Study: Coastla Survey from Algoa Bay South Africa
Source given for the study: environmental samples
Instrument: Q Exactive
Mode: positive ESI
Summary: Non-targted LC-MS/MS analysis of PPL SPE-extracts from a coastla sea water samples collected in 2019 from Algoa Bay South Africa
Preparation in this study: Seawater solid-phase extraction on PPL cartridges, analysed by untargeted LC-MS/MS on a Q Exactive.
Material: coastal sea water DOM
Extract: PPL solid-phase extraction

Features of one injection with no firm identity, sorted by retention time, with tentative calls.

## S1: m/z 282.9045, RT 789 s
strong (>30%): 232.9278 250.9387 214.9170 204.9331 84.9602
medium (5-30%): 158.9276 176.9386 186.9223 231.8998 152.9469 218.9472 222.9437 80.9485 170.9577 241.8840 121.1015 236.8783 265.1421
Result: Reads as inorganic or metal-containing ion. Confidence 0.80.

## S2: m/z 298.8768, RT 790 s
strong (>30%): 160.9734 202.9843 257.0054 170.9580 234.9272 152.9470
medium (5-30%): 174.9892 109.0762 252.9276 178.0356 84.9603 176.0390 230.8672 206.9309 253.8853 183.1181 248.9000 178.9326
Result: Reads as inorganic or metal-containing ion. A better scan would help confirm this. Confidence 0.78.

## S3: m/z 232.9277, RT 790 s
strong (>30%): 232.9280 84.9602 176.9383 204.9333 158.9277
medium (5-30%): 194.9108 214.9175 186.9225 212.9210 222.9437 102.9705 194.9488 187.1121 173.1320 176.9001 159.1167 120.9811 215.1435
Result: Reads as inorganic or metal-containing ion. Confidence 0.80.

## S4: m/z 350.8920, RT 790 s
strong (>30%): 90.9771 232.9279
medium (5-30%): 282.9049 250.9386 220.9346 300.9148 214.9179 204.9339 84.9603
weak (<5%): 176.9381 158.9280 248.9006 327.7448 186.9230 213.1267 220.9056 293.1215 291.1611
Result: Reads as inorganic or metal-containing ion. Confidence 0.80.

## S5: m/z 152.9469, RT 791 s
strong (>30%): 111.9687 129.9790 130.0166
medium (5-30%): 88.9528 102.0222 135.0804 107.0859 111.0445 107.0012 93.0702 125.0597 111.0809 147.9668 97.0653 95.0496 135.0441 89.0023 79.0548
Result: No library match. Formula: undetermined.

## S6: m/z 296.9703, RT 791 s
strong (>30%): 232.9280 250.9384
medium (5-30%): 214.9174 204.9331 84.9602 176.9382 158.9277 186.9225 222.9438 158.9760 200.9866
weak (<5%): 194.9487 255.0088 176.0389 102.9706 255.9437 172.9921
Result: Reads as inorganic or metal-containing ion. Confidence 0.80.

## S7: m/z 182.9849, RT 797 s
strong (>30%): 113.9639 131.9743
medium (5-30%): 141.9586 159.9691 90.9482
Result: Reads as inorganic or metal-containing ion. Confidence 0.80.

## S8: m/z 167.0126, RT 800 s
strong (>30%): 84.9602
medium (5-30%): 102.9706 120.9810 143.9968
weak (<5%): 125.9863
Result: Reads as inorganic or metal-containing ion. Confidence 0.80.
